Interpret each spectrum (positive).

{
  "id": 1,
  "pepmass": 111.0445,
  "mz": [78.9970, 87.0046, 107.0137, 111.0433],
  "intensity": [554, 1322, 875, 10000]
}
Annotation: Tentative composition C6H7O2+. A better scan would help confirm this. Retention time: 39 s.

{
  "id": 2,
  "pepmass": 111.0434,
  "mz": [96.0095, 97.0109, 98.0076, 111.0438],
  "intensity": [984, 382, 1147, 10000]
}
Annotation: Tentative composition C6H7O2+. A better scan would help confirm this. Retention time: 41 s.

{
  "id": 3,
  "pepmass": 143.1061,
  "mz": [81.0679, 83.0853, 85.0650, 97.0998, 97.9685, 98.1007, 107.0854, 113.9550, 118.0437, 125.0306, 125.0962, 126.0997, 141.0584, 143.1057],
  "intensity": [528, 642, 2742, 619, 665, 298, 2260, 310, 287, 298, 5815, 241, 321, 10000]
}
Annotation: Ion C8H15O2+, likely [M+H]+ of C8H14O2; structure open. Confidence 0.77. Retention time: 55 s.
Peak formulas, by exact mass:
  83.0853 C6H11+ (C2H4O2 lost)
  85.0650 C5H9O+ (C3H6O lost)
  107.0854 C8H11+ (2 H2O lost)
  125.0962 C8H13O+ (H2O lost)
  143.1057 precursor

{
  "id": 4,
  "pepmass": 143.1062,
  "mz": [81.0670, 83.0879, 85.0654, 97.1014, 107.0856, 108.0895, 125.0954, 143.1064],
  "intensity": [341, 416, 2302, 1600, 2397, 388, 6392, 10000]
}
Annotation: Ion C8H15O2+, likely [M+H]+ of C8H14O2; structure open. Confidence 0.78. Retention time: 56 s.
Peak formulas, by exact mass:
  85.0654 C5H9O+ (C3H6O lost)
  97.1014 C7H13+ (CH2O2 lost)
  107.0856 C8H11+ (2 H2O lost)
  125.0954 C8H13O+ (H2O lost)
  143.1064 precursor

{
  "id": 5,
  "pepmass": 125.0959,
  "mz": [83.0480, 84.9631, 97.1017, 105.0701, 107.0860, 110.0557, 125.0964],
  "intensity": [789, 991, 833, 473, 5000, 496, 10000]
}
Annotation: Ion C8H13O+, likely [M+H]+ of C8H12O; structure open. Confidence 0.74. Retention time: 57 s.
Ranked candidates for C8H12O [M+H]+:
  2,3-Dimethyl-2-cyclohexen-1-one, CC1=C(C)C(=O)CCC1, p=29%
  3,4,4-Trimethyl-2-cyclopenten-1-one, CC1=CC(=O)CC1(C)C, p=9%
  3,5,5-trimethyl-2-cyclopenten-1-one, CC1=CC(=O)C(C)(C)C1, p=7%
  something else, p=55%
Peak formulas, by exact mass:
  83.0480 C5H7O+ (C3H6 lost)
  97.1017 C7H13+ (CO lost)
  107.0860 C8H11+ (H2O lost)
  125.0964 precursor

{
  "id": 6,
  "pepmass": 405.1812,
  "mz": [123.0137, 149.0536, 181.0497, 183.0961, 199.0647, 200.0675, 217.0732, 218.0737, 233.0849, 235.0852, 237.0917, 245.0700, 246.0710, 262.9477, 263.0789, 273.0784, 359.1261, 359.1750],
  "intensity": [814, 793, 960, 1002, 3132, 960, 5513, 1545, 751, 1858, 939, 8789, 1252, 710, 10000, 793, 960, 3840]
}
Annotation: Tentative composition C24H25N2O4+. A better scan would help confirm this. Confidence 0.81. Retention time: 57 s.
Peak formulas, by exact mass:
  181.0497 C9H9O4+
  217.0732 C12H11NO3+•
  235.0852 C15H11N2O+
  237.0917 C16H13O2+
  245.0700 C16H9N2O+
  359.1261 C23H19O4+ (CH6N2 lost)
  359.1750 C23H23N2O2+ (CH2O2 lost)

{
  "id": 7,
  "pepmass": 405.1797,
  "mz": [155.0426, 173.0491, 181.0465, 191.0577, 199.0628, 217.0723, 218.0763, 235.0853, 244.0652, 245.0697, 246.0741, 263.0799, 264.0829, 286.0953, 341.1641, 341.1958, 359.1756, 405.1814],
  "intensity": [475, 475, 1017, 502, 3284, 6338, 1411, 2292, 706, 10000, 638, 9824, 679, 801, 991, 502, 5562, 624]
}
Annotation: Tentative composition C24H25N2O4+. A better scan would help confirm this. Confidence 0.80. Retention time: 57 s.
Peak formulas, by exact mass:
  199.0628 C12H9NO2+•
  217.0723 C12H11NO3+•
  235.0853 C15H11N2O+
  245.0697 C16H9N2O+
  263.0799 C16H11N2O2+
  341.1641 C23H21N2O+ (CH2O2 + H2O lost)
  359.1756 C23H23N2O2+ (CH2O2 lost)
  405.1814 precursor

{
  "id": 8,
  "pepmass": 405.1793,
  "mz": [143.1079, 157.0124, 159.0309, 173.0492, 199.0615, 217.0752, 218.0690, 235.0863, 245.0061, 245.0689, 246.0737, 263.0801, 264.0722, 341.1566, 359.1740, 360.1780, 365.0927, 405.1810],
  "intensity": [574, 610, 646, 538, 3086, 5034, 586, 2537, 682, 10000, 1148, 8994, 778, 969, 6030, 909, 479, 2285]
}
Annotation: Tentative composition C24H25N2O4+. A better scan would help confirm this. Confidence 0.79. Retention time: 59 s.
Peak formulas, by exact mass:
  199.0615 C12H9NO2+•
  217.0752 C15H9N2+
  235.0863 C15H11N2O+
  245.0689 C13H11NO4+•
  263.0801 C16H11N2O2+
  359.1740 C23H23N2O2+ (CH2O2 lost)
  405.1810 precursor

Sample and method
Organism: Homo sapiens
Mass spectrometer: maXis
Material: feces
Data set: Danone fermentation study
Repository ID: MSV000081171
